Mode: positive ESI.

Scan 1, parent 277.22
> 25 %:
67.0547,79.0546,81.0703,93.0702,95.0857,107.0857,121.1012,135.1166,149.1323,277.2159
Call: By mass alone: 67.0547 C5H7+. Formula: undetermined. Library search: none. tR 5.0 min.

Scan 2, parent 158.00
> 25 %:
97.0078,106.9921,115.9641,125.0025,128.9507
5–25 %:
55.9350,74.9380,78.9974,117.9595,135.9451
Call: Reads as inorganic or metal-containing ion. This scan alone may not settle the call. tR 5.0 min.

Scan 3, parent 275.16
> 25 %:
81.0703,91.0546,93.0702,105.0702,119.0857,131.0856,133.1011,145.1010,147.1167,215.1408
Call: By mass alone: 119.0857 C9H11+, 93.0702 C7H9+, 91.0546 C7H7+, 81.0703 C6H9+. Commonly read as 91.0546 (benzyl or tropylium), though other structures fit. Formula: undetermined. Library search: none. tR 5.0 min.

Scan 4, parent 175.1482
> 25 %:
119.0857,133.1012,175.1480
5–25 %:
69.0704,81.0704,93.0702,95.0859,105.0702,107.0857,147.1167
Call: By mass alone: 119.0857 C9H11+, 107.0857 C8H11+, 105.0702 C8H9+, 95.0859 C7H11+, 93.0702 C7H9+, 81.0704 C6H9+, 69.0704 C5H9+. Formula: undetermined. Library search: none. tR 5.0 min.

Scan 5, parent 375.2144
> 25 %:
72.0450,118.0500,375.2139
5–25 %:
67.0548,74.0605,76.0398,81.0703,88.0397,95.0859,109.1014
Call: By mass alone: 118.0500 C4H8NO3+, 109.1014 C8H13+, 95.0859 C7H11+, 88.0397 C3H6NO2+, 81.0703 C6H9+, 76.0398 C2H6NO2+, 74.0605 C3H8NO+, 72.0450 C3H6NO+, 67.0548 C5H7+. Formula: undetermined. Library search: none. tR 5.1 min.

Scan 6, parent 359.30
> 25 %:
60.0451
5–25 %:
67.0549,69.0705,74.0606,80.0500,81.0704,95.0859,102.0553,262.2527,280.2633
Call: The ion is C20H40NO4+. What was isolated is the M+1 isotope of that ion. tR 5.1 min.

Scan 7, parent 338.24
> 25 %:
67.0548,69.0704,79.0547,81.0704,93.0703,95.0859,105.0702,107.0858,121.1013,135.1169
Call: By mass alone: 107.0858 C8H11+, 105.0702 C8H9+, 95.0859 C7H11+, 93.0703 C7H9+, 81.0704 C6H9+, 79.0547 C6H7+, 69.0704 C5H9+, 67.0548 C5H7+. Formula: undetermined. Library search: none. tR 5.1 min.

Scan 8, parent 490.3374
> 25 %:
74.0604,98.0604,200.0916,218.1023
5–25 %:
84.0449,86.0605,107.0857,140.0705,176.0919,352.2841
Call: By mass alone: 107.0857 C8H11+, 98.0604 C5H8NO+, 86.0605 C4H8NO+, 84.0449 C4H6NO+, 74.0604 C3H8NO+. Commonly read as 84.0449 (glutamate or glutamine fragment), though other structures fit. Formula: undetermined. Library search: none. tR 5.1 min.

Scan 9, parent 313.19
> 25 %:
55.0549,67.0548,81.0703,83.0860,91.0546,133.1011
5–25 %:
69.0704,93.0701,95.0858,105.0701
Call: By mass alone: 105.0701 C8H9+, 95.0858 C7H11+, 93.0701 C7H9+, 91.0546 C7H7+, 83.0860 C6H11+, 81.0703 C6H9+, 69.0704 C5H9+, 67.0548 C5H7+, 55.0549 C4H7+. Commonly read as 91.0546 (benzyl or tropylium), though other structures fit. Formula: undetermined. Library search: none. tR 5.1 min.

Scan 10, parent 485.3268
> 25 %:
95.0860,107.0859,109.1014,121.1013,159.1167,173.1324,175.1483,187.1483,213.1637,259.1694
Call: By mass alone: 173.1324 C13H17+, 159.1167 C12H15+, 109.1014 C8H13+, 107.0859 C8H11+, 95.0860 C7H11+. Formula: undetermined. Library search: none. tR 5.2 min.

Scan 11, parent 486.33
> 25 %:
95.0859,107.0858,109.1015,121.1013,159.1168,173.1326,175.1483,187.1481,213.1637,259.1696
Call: Ion C30H45O5+, likely [M+H]+ of C30H44O5; structure open. What was isolated is the M+1 isotope of that ion. tR 5.2 min.

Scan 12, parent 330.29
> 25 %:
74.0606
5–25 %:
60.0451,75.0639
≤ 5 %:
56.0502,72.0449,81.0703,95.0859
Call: By mass alone: 74.0606 C3H8NO+, 60.0451 C2H6NO+. Formula: undetermined. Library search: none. tR 5.2 min.

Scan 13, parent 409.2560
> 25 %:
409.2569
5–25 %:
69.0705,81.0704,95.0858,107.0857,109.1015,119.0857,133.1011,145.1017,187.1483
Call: By mass alone: 145.1017 C11H13+, 119.0857 C9H11+, 109.1015 C8H13+, 107.0857 C8H11+, 95.0858 C7H11+, 81.0704 C6H9+, 69.0705 C5H9+. Formula: undetermined. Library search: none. tR 5.2 min.

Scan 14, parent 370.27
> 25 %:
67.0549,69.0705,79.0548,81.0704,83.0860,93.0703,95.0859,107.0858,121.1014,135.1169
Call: By mass alone: 107.0858 C8H11+, 95.0859 C7H11+, 93.0703 C7H9+, 83.0860 C6H11+, 81.0704 C6H9+, 79.0548 C6H7+, 69.0705 C5H9+, 67.0549 C5H7+. Formula: undetermined. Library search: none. tR 5.2 min.

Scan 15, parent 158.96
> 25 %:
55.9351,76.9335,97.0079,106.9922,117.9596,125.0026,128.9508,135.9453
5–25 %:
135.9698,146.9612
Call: Reads as calcium adduct ion (CaC4H2NO2Na+). tR 5.3 min.

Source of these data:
Organism or sample type: Euphorbiaceae
Instrument: Q-Exactive Plus
Preparation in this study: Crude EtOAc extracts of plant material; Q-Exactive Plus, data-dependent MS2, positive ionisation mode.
Extract: ethyl acetate
Material: plant crude extract
Setting: New Caledonia
Method: Q-Exactive Plus, ddMS2, positive mode
Study: New Caledonian Euphorbiaceae part1
